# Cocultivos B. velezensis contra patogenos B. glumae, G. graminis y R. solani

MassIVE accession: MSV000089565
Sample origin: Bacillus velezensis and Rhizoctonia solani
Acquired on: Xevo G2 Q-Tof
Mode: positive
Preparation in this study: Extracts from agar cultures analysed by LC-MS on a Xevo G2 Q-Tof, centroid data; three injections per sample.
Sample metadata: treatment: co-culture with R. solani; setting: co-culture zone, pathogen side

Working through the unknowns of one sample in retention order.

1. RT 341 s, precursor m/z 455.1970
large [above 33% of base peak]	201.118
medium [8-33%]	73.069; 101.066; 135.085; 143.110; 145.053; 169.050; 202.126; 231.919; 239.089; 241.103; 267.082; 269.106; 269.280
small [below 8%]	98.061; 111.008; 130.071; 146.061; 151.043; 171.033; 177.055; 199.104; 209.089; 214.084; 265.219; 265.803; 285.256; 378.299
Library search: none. Formula: undetermined. Small ions: 111.008 C5H3O3+, 98.061 C5H8NO+.

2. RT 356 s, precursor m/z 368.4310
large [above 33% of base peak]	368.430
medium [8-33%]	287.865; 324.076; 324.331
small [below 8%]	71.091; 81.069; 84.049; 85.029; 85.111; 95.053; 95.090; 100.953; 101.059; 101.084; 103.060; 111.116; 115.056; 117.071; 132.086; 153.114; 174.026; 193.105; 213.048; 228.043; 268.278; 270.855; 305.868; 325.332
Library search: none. Formula: undetermined. Small ions: 153.114 C7H13N4+, 117.071 C9H9+, 85.029 C4H5O2+.

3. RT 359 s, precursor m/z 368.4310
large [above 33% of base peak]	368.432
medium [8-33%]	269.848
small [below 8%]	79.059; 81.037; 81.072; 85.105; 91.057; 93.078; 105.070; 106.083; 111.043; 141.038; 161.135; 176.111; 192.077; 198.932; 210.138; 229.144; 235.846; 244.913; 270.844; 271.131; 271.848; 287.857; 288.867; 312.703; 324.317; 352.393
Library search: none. Formula: undetermined. Small ions: 105.070 C8H9+.

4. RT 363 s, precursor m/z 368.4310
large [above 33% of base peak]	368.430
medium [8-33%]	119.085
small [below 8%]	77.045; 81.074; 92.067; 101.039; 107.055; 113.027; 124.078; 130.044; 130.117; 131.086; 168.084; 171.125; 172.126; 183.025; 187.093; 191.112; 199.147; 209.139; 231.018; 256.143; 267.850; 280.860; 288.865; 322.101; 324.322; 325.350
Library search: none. Formula: undetermined. Small ions: 131.086 C10H11+, 101.039 C8H5+.

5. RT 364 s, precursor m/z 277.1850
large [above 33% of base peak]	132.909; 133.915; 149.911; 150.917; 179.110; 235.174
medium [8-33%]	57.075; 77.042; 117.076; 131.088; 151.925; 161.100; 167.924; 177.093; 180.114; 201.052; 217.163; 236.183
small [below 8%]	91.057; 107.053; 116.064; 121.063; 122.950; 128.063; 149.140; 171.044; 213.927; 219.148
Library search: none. Formula: undetermined. Neutral losses: C2H2O to 235.174, C2H4O2 to 217.163.

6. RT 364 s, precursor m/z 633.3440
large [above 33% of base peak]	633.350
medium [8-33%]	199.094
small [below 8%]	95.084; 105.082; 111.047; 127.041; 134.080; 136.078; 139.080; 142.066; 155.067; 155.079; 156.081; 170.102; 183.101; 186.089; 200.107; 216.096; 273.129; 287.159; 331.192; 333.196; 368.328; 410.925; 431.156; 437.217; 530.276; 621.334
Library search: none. Formula: undetermined. Small ions: 156.081 C11H10N+, 142.066 C10H8N+.

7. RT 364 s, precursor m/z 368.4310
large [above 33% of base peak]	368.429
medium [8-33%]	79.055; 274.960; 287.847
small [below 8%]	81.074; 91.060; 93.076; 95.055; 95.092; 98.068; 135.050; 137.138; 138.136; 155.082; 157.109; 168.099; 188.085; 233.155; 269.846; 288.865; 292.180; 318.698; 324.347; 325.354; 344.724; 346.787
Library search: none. Formula: undetermined. Small ions: 157.109 C6H13N4O+, 79.055 C6H7+.

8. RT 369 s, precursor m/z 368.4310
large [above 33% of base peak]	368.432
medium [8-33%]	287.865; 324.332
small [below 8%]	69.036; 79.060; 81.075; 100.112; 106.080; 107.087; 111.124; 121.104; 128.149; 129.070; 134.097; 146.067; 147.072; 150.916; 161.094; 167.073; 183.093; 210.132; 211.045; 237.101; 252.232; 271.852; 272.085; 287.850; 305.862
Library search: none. Formula: undetermined. Small ions: 134.097 C9H12N+, 100.112 C6H14N+.

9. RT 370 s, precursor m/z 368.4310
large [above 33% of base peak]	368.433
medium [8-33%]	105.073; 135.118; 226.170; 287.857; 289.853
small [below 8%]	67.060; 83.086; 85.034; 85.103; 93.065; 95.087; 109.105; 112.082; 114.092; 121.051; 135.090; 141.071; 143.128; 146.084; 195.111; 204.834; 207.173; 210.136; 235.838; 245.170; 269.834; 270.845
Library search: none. Formula: undetermined. Small ions: 141.071 C11H9+, 135.118 C10H15+, 114.092 C6H12NO+, 83.086 C6H11+.

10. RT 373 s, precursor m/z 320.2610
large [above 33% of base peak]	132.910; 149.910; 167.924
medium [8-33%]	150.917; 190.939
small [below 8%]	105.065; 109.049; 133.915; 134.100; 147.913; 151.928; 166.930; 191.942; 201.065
Ion formula probably C20H34NO2+. Much of the strong signal is not assigned to this ion.

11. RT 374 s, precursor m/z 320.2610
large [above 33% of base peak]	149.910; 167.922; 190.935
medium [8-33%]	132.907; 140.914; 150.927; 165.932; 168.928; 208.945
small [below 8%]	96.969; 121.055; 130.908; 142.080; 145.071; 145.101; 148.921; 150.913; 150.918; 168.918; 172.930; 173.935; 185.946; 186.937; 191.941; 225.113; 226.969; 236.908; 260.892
Ion formula probably C20H34NO2+. Much of the strong signal is not assigned to this ion.

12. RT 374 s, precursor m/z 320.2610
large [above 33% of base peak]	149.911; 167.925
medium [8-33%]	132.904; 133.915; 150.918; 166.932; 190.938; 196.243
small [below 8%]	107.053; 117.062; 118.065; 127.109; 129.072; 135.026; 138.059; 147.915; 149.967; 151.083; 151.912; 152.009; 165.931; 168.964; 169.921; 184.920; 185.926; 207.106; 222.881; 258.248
Ion formula probably C20H34NO2+. Much of the strong signal is not assigned to this ion.

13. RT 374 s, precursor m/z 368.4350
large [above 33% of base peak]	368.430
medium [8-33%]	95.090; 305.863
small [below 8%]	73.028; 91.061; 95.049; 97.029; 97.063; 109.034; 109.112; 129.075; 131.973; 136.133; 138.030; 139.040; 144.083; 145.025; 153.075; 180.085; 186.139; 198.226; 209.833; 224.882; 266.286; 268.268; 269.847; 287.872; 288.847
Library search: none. Formula: undetermined. Small ions: 139.040 C7H7O3+.

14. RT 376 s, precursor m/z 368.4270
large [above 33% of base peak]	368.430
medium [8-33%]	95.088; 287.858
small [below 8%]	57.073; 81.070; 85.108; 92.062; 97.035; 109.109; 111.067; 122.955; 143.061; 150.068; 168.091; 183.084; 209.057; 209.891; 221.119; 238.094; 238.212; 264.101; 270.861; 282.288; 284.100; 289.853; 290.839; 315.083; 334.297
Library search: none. Formula: undetermined. Small ions: 143.061 C9H7N2+, 111.067 C4H7N4+, 81.070 C6H9+.

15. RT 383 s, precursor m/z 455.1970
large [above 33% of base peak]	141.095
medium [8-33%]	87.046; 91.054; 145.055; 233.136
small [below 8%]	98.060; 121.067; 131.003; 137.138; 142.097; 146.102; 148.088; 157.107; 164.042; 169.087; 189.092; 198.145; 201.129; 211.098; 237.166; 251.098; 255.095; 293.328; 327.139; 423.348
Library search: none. Formula: undetermined. Small ions: 148.088 C8H10N3+, 91.054 C7H7+.

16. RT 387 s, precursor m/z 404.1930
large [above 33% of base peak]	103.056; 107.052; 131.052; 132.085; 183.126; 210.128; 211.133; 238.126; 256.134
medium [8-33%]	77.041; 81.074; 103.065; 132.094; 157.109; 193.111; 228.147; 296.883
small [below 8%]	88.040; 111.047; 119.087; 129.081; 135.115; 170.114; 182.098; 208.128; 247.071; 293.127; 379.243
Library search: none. Formula: undetermined. Small ions: 157.109 C6H13N4O+, 119.087 C9H11+, 88.040 C3H6NO2+.

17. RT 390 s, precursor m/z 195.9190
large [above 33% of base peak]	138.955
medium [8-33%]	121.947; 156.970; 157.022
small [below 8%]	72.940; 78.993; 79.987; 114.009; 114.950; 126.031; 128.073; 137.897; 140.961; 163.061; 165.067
Reads as inorganic or metal-containing ion.

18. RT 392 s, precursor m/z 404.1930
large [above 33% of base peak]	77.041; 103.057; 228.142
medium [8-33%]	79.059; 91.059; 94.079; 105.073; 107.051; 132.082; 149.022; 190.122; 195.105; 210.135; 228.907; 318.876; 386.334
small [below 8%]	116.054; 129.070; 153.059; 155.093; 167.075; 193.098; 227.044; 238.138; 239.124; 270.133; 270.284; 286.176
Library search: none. Formula: undetermined. Small ions: 155.093 C6H11N4O+, 132.082 C9H10N+.

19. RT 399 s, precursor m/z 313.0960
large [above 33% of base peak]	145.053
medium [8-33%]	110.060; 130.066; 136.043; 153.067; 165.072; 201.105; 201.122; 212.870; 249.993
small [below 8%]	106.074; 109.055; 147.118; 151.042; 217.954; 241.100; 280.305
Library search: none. Formula: undetermined. Small ions: 153.067 C7H9N2O2+, 130.066 C9H8N+.
